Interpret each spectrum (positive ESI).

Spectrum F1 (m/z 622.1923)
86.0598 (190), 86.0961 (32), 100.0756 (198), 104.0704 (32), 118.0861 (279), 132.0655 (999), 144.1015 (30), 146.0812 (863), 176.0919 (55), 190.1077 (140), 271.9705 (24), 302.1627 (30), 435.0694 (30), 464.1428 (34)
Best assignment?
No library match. No formula scored well. Low-mass fragments fit 146.0812 C6H12NO3+, 132.0655 C5H10NO3+, 118.0861 C5H12NO2+, 100.0756 C5H10NO+, 86.0598 C4H8NO+. Observed at 329 s.

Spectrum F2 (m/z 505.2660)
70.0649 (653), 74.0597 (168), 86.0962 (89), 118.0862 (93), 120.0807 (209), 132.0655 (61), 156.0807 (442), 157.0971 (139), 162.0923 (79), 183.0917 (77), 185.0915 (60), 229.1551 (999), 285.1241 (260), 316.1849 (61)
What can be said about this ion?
Fragments: 285.1241 C16H17N2O3+, 229.1551 C11H21N2O3+, 156.0807 C11H10N+, 120.0807 C8H10N+, 74.0597 C3H8NO+, 70.0649 C4H8N+. Ion formula probably C25H37N4O7+. (p = 0.81). Observed at 329 s.
Candidates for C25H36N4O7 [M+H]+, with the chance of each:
- 7% CCC(C)C(NC(=O)C1CCCN1C(=O)C(CCC(=O)O)NC(=O)C(N)Cc1ccccc1)C(=O)O (in silico)
- 4% CCC(C)C(NC(=O)C1CCCN1C(=O)C(Cc1ccccc1)NC(=O)C(N)CCC(=O)O)C(=O)O (in silico)
- 3% CC(C)CC(NC(=O)C1CCCN1C(=O)C(CCC(=O)O)NC(=O)C(N)Cc1ccccc1)C(=O)O (in silico)
- 86% something else

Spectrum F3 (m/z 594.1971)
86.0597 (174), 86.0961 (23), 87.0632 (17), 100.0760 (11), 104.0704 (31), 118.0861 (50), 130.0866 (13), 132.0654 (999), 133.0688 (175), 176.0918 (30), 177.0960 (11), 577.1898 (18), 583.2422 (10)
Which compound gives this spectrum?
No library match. Tentative formulas, best first: C31H32NO11+ (score 0.68, explains 73%). If C31H32NO11+: assigned ions: 132.0654 C5H10NO3+, 118.0861 C5H12NO2+, 86.0597 C4H8NO+. Observed at 330 s.

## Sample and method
Sample origin: Amycolatopsis japonicum
Instrument: Orbitrap ID-X
Study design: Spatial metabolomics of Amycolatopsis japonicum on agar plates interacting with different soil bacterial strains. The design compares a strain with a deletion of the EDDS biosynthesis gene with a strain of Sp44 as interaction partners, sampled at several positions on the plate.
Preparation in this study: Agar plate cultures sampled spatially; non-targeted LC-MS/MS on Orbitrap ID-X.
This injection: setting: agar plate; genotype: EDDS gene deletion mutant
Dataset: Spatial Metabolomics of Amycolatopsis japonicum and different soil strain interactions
